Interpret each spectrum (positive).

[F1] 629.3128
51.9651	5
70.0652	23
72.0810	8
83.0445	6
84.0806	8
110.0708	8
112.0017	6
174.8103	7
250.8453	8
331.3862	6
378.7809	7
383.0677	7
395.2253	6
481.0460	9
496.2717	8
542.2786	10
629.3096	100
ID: Ion formula probably C25H46N6NaO11+. This ion alone may not settle the call. Observed at 1.7 min.
Peak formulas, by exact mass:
- m/z 629.3096 C25H46N6NaO11+ precursor
- m/z 542.2786 C22H41N5NaO9+ loss of C3H5NO2
- m/z 496.2717 C20H43NNaO11+
- m/z 110.0708 C5H8N3+
- m/z 84.0806 C5H10N+
- m/z 72.0810 C4H10N+
- m/z 70.0652 C4H8N+

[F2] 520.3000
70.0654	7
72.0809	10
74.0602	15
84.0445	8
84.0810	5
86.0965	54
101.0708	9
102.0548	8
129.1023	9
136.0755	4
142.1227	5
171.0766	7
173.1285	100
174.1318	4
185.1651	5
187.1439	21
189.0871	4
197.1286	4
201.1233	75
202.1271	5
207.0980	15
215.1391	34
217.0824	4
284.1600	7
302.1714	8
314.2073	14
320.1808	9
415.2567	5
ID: Ion C22H42N5O9+, likely [M+H]+ of C22H41N5O9; structure open. Observed at 1.2 min.
Peak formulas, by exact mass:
- m/z 320.1808 C13H26N3O6+
- m/z 314.2073 C15H28N3O4+
- m/z 302.1714 C13H24N3O5+
- m/z 284.1600 C13H22N3O4+
- m/z 215.1391 C10H19N2O3+
- m/z 207.0980 C7H15N2O5+
- m/z 201.1233 C9H17N2O3+
- m/z 197.1286 C10H17N2O2+
- m/z 189.0871 C7H13N2O4+
- m/z 187.1439 C9H19N2O2+
- m/z 185.1651 C10H21N2O+
- m/z 173.1285 C8H17N2O2+
- m/z 171.0766 C7H11N2O3+
- m/z 142.1227 C8H16NO+
- m/z 136.0755 C8H10NO+
- m/z 129.1023 C6H13N2O+
- m/z 102.0548 C4H8NO2+
- m/z 101.0708 C4H9N2O+
- m/z 86.0965 C5H12N+
- m/z 84.0810 C5H10N+
- m/z 84.0445 C4H6NO+
- m/z 74.0602 C3H8NO+
- m/z 72.0809 C4H10N+
- m/z 70.0654 C4H8N+

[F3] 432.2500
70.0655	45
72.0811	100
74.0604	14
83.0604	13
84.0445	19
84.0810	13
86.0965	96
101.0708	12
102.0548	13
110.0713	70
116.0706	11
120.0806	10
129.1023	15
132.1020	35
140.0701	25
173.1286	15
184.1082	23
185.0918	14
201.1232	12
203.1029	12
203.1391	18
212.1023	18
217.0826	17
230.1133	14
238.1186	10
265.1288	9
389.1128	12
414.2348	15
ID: Fragments with one fitting formula: 173.1286 C8H17N2O2+, 132.1020 C6H14NO2+, 129.1023 C6H13N2O+, 120.0806 C8H10N+, 116.0706 C5H10NO2+, 110.0713 C5H8N3+, 102.0548 C4H8NO2+, 101.0708 C4H9N2O+, 86.0965 C5H12N+, 84.0810 C5H10N+, 84.0445 C4H6NO+, 83.0604 C4H7N2+, 74.0604 C3H8NO+, 72.0811 C4H10N+, 70.0655 C4H8N+. Often a marker: 110.0713 (histidine immonium), 86.0965 (leucine or isoleucine immonium), 84.0445 (glutamate or glutamine fragment); isomers are possible. Formula: undetermined. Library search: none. Observed at 1.1 min.

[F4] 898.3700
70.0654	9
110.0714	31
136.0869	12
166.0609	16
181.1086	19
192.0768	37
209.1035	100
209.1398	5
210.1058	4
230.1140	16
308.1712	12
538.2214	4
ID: Fragments with one fitting formula: 136.0869 C7H10N3+, 110.0714 C5H8N3+, 70.0654 C4H8N+. Often a marker: 110.0714 (histidine immonium); isomers are possible. Formula: undetermined. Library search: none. Observed at 1.3 min.

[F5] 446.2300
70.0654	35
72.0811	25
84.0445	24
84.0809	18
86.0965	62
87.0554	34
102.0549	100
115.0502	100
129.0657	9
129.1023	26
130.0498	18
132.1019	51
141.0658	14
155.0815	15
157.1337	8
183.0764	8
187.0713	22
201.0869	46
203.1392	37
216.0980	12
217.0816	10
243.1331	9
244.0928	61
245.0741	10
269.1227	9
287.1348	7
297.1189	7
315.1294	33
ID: Fragments with one fitting formula: 157.1337 C8H17N2O+, 155.0815 C7H11N2O2+, 141.0658 C6H9N2O2+, 132.1019 C6H14NO2+, 130.0498 C5H8NO3+, 129.1023 C6H13N2O+, 129.0657 C5H9N2O2+, 115.0502 C4H7N2O2+, 102.0549 C4H8NO2+, 87.0554 C3H7N2O+, 86.0965 C5H12N+, 84.0809 C5H10N+, 84.0445 C4H6NO+, 72.0811 C4H10N+, 70.0654 C4H8N+. Often a marker: 86.0965 (leucine or isoleucine immonium), 84.0809 (lysine or pipecolate immonium), 84.0445 (glutamate or glutamine fragment); isomers are possible. Formula: undetermined. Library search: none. Observed at 1.1 min.

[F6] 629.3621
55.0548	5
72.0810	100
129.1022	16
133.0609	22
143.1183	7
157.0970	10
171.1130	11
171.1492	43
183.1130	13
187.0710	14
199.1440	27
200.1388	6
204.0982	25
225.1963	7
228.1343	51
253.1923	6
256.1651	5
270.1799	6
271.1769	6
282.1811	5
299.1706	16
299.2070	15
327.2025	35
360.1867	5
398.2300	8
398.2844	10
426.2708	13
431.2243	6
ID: Fragments with one fitting formula: 171.1492 C9H19N2O+, 171.1130 C8H15N2O2+, 157.0970 C7H13N2O2+, 143.1183 C7H15N2O+, 129.1022 C6H13N2O+, 72.0810 C4H10N+. Formula: undetermined. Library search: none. Observed at 1.0 min.

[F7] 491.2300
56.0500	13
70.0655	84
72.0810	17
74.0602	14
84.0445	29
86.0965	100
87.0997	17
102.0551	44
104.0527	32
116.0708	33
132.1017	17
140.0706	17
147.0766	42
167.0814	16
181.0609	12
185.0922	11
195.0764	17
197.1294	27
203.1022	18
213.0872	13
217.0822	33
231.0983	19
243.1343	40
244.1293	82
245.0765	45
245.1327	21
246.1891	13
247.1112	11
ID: Fragments with one fitting formula: 167.0814 C8H11N2O2+, 147.0766 C5H11N2O3+, 140.0706 C7H10NO2+, 132.1017 C6H14NO2+, 116.0708 C5H10NO2+, 102.0551 C4H8NO2+, 86.0965 C5H12N+, 84.0445 C4H6NO+, 74.0602 C3H8NO+, 72.0810 C4H10N+, 70.0655 C4H8N+, 56.0500 C3H6N+. Often a marker: 86.0965 (leucine or isoleucine immonium), 84.0445 (glutamate or glutamine fragment), 70.0655 (proline immonium); isomers are possible. Formula: undetermined. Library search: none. Observed at 1.4 min.

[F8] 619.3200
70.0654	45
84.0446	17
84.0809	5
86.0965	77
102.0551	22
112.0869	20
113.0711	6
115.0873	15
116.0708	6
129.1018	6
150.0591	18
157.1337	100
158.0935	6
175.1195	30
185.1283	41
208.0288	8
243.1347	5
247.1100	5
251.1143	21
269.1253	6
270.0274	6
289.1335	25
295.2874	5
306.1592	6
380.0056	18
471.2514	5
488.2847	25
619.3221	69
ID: Fragments with one fitting formula: 157.1337 C8H17N2O+, 116.0708 C5H10NO2+, 115.0873 C5H11N2O+, 113.0711 C5H9N2O+, 112.0869 C5H10N3+, 102.0551 C4H8NO2+, 86.0965 C5H12N+, 84.0809 C5H10N+, 84.0446 C4H6NO+, 70.0654 C4H8N+. Often a marker: 86.0965 (leucine or isoleucine immonium), 84.0446 (glutamate or glutamine fragment), 70.0654 (proline immonium); isomers are possible. Formula: undetermined. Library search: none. Observed at 1.5 min.

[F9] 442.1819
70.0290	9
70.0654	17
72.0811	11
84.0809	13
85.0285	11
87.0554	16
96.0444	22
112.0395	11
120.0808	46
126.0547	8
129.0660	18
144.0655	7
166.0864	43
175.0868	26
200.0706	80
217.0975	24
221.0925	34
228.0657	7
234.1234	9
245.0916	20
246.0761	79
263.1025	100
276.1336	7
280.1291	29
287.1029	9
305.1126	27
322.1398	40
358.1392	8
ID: Ion C19H28N3O9+, likely [M+H]+ of C19H27N3O9; structure open. Observed at 1.3 min.
Peak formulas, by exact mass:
- m/z 358.1392 C18H20N3O5+ loss of CH8O4
- m/z 322.1398 C15H20N3O5+
- m/z 305.1126 C15H17N2O5+
- m/z 280.1291 C13H18N3O4+
- m/z 276.1336 C14H18N3O3+
- m/z 263.1025 C13H15N2O4+
- m/z 246.0761 C13H12NO4+
- m/z 245.0916 C13H13N2O3+
- m/z 234.1234 C12H16N3O2+
- m/z 228.0657 C13H10NO3+
- m/z 221.0925 C11H13N2O3+
- m/z 217.0975 C12H13N2O2+
- m/z 200.0706 C12H10NO2+
- m/z 175.0868 C10H11N2O+
- m/z 166.0864 C9H12NO2+
- m/z 144.0655 C6H10NO3+
- m/z 129.0660 C5H9N2O2+
- m/z 126.0547 C6H8NO2+
- m/z 120.0808 C8H10N+
- m/z 112.0395 C5H6NO2+
- m/z 96.0444 C5H6NO+
- m/z 87.0554 C3H7N2O+
- m/z 85.0285 C4H5O2+
- m/z 84.0809 C5H10N+
- m/z 72.0811 C4H10N+
- m/z 70.0654 C4H8N+
- m/z 70.0290 C3H4NO+
Ranked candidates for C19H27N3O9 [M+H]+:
- NC(CC(=O)NC1OC(CO)C(O)C(O)C1O)C(=O)NC(Cc1ccccc1)C(=O)O (in silico), p=0.10
- NC(=O)CC(N)C(=O)NC(Cc1ccccc1)C(=O)OC1OC(CO)C(O)C(O)C1O (in silico), p=0.03
- other, p=0.87

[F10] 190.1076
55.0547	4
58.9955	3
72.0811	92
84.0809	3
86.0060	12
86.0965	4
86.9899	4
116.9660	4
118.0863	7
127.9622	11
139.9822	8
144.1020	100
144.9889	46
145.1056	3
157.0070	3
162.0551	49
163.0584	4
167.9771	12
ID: The ion is C8H16NO4+. Likely class: Carboxylic acids and derivatives. A better scan would help confirm this. Observed at 1.3 min.
Peak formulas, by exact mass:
- m/z 144.1020 C7H14NO2+ loss of CH2O2
- m/z 118.0863 C5H12NO2+ loss of C3H4O2
- m/z 72.0811 C4H10N+

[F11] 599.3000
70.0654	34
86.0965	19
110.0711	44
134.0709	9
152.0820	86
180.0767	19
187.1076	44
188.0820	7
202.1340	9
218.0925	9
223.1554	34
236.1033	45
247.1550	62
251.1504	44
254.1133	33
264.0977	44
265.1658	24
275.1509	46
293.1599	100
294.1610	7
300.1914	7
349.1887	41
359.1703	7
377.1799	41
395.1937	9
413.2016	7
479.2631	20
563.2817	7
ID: Fragments with one fitting formula: 152.0820 C7H10N3O+, 134.0709 C7H8N3+, 110.0711 C5H8N3+, 86.0965 C5H12N+, 70.0654 C4H8N+. Often a marker: 110.0711 (histidine immonium), 86.0965 (leucine or isoleucine immonium), 70.0654 (proline immonium); isomers are possible. Formula: undetermined. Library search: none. Observed at 1.5 min.

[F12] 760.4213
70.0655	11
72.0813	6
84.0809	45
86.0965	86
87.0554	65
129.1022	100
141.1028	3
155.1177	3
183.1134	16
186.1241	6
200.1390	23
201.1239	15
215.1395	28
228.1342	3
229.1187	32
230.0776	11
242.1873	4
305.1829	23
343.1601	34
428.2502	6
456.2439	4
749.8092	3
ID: Fragments with one fitting formula: 129.1022 C6H13N2O+, 87.0554 C3H7N2O+, 86.0965 C5H12N+, 84.0809 C5H10N+, 72.0813 C4H10N+, 70.0655 C4H8N+. Often a marker: 86.0965 (leucine or isoleucine immonium), 84.0809 (lysine or pipecolate immonium); isomers are possible. Formula: undetermined. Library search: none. Observed at 1.3 min.

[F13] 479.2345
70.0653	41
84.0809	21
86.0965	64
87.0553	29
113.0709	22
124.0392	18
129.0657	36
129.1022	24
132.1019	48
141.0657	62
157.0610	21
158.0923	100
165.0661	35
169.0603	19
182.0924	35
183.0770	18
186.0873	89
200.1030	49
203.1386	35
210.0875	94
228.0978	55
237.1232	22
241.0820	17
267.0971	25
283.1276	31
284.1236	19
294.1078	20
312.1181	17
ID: Ion formula probably C19H35N4O10+. Observed at 1.1 min.
Peak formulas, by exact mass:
- m/z 284.1236 C12H18N3O5+
- m/z 241.0820 C10H13N2O5+
- m/z 237.1232 C12H17N2O3+
- m/z 228.0978 C9H14N3O4+
- m/z 210.0875 C9H12N3O3+
- m/z 203.1386 C9H19N2O3+
- m/z 200.1030 C8H14N3O3+
- m/z 186.0873 C7H12N3O3+
- m/z 183.0770 C8H11N2O3+
- m/z 182.0924 C8H12N3O2+
- m/z 169.0603 C7H9N2O3+
- m/z 165.0661 C8H9N2O2+
- m/z 158.0923 C6H12N3O2+
- m/z 157.0610 C6H9N2O3+
- m/z 141.0657 C6H9N2O2+
- m/z 132.1019 C6H14NO2+
- m/z 129.1022 C6H13N2O+
- m/z 129.0657 C5H9N2O2+
- m/z 124.0392 C6H6NO2+
- m/z 113.0709 C5H9N2O+
- m/z 87.0553 C3H7N2O+
- m/z 86.0965 C5H12N+
- m/z 84.0809 C5H10N+
- m/z 70.0653 C4H8N+

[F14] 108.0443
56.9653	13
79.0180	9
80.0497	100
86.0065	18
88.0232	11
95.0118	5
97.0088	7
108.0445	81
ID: Ion C6H6NO+, likely [M+H]+ of C6H5NO; structure open. Observed at 1.5 min.
Peak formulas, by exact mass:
- m/z 108.0445 C6H6NO+ precursor
- m/z 80.0497 C5H6N+ loss of CO
- m/z 79.0180 C5H3O+ loss of CH3N

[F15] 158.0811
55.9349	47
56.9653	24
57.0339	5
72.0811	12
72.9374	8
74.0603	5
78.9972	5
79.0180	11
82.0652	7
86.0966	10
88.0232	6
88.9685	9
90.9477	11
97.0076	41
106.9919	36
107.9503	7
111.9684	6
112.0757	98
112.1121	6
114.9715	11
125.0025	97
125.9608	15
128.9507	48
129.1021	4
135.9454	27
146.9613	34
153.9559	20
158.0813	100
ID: The ion is C7H12NO3+. Possibly formed in the source. Some main peaks are unassigned, so the spectrum may be mixed. Observed at 1.7 min.

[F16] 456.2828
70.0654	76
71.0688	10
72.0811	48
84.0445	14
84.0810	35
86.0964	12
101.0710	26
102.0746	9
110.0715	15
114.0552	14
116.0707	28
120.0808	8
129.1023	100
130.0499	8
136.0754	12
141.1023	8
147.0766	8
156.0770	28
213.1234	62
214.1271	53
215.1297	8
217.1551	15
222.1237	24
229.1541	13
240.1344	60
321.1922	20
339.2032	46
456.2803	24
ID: Fragments with one fitting formula: 156.0770 C6H10N3O2+, 147.0766 C5H11N2O3+, 141.1023 C7H13N2O+, 136.0754 C8H10NO+, 130.0499 C5H8NO3+, 129.1023 C6H13N2O+, 120.0808 C8H10N+, 116.0707 C5H10NO2+, 114.0552 C5H8NO2+, 110.0715 C5H8N3+, 101.0710 C4H9N2O+, 86.0964 C5H12N+, 84.0810 C5H10N+, 84.0445 C4H6NO+, 72.0811 C4H10N+, 70.0654 C4H8N+. Often a marker: 84.0810 (lysine or pipecolate immonium), 70.0654 (proline immonium); isomers are possible. Formula: undetermined. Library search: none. Observed at 1.3 min.

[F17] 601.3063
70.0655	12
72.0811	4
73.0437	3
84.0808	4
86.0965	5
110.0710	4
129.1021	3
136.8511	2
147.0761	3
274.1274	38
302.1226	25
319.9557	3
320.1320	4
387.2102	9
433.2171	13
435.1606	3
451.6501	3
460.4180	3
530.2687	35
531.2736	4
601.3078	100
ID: Fragments with one fitting formula: 147.0761 C5H11N2O3+, 129.1021 C6H13N2O+, 110.0710 C5H8N3+, 86.0965 C5H12N+, 84.0808 C5H10N+, 72.0811 C4H10N+, 70.0655 C4H8N+. Often a marker: 70.0655 (proline immonium); isomers are possible. Formula: undetermined. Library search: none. Observed at 1.3 min.

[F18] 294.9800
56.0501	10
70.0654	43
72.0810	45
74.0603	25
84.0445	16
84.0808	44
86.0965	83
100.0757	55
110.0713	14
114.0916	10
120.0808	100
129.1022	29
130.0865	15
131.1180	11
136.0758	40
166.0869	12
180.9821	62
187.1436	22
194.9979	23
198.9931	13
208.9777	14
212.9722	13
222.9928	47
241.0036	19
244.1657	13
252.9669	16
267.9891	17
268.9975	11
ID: Fragments with one fitting formula: 86.0965 C5H12N+, 84.0808 C5H10N+, 84.0445 C4H6NO+, 74.0603 C3H8NO+, 72.0810 C4H10N+, 70.0654 C4H8N+, 56.0501 C3H6N+. Often a marker: 86.0965 (leucine or isoleucine immonium), 84.0808 (lysine or pipecolate immonium), 84.0445 (glutamate or glutamine fragment); isomers are possible. Formula: undetermined. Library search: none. Observed at 1.6 min.

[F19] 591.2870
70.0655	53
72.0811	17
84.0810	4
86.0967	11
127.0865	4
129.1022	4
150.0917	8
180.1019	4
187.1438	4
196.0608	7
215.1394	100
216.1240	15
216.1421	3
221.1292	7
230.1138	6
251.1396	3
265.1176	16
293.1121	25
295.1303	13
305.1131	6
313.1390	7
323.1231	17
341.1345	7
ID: Fragments with one fitting formula: 150.0917 C9H12NO+, 86.0967 C5H12N+, 72.0811 C4H10N+, 70.0655 C4H8N+. Often a marker: 70.0655 (proline immonium); isomers are possible. Candidate ion formulas, none certain: C25H43N4O12+, score 0.11. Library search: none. Observed at 1.4 min.

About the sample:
Organism or sample type: Homo sapiens
MS platform: Q Exactive
Preparation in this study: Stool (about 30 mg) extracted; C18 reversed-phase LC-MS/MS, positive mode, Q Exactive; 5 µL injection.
Material: feces
Method: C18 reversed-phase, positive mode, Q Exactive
Clinical group: inflammatory bowel disease
Project: SEED - Hyperbaric
Keywords: stool
Repository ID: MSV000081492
